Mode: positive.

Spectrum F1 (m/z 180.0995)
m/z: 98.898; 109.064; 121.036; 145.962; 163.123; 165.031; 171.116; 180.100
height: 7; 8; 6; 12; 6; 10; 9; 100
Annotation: Ion formula probably C8H15NNaO2+. A better scan would help confirm this. RT = 2.3 min

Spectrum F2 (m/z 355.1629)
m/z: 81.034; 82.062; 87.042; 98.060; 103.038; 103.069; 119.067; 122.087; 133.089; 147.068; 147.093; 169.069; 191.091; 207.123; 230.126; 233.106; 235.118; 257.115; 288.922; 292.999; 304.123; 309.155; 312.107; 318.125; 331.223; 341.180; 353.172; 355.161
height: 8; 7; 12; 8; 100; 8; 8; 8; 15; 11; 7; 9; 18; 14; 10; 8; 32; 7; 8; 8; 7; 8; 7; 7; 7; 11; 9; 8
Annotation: Fragments with one fitting formula: 103.038 C4H7O3+, 98.060 C5H8NO+, 81.034 C5H5O+. RT = 2.4 min

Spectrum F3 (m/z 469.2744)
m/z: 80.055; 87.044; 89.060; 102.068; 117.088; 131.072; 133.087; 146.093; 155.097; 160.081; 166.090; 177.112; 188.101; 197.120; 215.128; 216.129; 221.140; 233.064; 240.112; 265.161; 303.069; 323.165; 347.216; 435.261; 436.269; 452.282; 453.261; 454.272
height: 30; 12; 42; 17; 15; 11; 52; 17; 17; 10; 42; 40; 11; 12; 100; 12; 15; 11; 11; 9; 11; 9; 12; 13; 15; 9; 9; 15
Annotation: Fragments with one fitting formula: 89.060 C4H9O2+, 87.044 C4H7O2+. Possible markers: 89.060 (polyethylene glycol unit). RT = 3.7 min

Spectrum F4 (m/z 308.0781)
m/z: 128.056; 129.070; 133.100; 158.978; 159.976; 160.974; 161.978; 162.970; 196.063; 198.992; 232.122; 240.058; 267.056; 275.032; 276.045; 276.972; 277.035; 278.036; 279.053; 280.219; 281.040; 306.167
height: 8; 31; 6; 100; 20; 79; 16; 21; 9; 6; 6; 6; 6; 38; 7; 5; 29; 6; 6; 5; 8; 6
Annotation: Precursor loses CH5N to 277.035. Fragments with one fitting formula: 133.100 C10H13+, 129.070 C10H9+. RT = 4.7 min

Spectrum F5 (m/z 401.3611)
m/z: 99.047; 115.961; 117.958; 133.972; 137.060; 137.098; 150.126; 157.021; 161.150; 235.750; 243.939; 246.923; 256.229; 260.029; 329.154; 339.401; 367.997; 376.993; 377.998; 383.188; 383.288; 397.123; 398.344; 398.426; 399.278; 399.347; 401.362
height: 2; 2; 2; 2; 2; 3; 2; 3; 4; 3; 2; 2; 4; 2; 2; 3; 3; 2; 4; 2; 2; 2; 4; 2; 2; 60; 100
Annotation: Ion formula probably C27H46NO+. The selected precursor is its M+1 isotope peak. RT = 4.7 min

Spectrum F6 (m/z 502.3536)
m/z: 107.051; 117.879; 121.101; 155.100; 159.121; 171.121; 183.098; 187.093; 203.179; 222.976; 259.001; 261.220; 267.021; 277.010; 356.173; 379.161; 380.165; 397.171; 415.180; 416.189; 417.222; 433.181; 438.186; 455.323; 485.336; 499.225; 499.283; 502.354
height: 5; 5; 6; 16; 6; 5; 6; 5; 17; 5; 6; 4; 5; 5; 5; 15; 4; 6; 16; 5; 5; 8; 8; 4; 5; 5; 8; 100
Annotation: Ion formula probably C30H48NO5+. A better scan would help confirm this. RT = 6.0 min

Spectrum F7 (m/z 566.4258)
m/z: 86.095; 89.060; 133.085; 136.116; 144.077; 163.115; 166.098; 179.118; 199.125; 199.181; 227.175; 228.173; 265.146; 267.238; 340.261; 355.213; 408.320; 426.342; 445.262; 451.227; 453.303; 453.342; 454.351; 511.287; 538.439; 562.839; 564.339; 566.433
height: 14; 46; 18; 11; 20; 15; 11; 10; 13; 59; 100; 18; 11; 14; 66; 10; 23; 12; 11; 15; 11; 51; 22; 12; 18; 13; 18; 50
label: -; -; -; -; C5H10N3O2+; -; -; C10H15N2O+; -; C11H23N2O+; C12H23N2O2+; C16H22N+; -; -; -; -; C23H42N3O3+; C22H44N5O3+; -; -; C23H41N4O5+; C24H45N4O4+; -; -; -; -; -; C30H56N5O5+ precursor
Annotation: Ion formula probably C30H56N5O5+. Confidence 0.58. RT = 6.1 min.
Ranked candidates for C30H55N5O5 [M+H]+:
CC(C)CC1NC(=O)C(CC(C)C)NC(=O)C(CC(C)C)NC(=O)C(CC(C)C)NC(=O)C(CC(C)C)NC1=O: 20%
Clavatustide C, CCC(C)C1NC(=O)C(CC(C)C)NC(=O)C(CC(C)C)NC(=O)C(CC(C)C)NC(=O)C(C(C)CC)NC1=O: 10%
Viscumamide, CCC(C)C1NC(=O)C(CC(C)C)NC(=O)C(C(C)CC)NC(=O)C(CC(C)C)NC(=O)C(CC(C)C)NC1=O: 9%
Cyclo-(L-Ile-Leu-Leu-Leu-Leu), CCC(C)C1NC(=O)C(CC(C)C)NC(=O)C(CC(C)C)NC(=O)C(CC(C)C)NC(=O)C(CC(C)C)NC1=O: 7%
none of these: 54%

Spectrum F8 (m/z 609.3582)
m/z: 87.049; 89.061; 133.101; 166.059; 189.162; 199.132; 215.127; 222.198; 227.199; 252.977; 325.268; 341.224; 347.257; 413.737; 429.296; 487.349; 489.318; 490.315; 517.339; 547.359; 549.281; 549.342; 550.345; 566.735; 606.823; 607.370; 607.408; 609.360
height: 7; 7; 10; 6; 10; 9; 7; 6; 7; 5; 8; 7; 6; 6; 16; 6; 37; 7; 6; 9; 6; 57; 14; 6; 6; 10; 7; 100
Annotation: Precursor loses C6H12O6 to 429.296. Fragments with one fitting formula: 133.101 C10H13+. RT = 7.0 min

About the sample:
Sample origin: Homo sapiens
MS platform: maXis impact HD
This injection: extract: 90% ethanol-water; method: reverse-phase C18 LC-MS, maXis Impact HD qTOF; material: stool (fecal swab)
Title: American Gut Phase 1 - Metabolomics
Tags: human, stool, fecal, metabolome
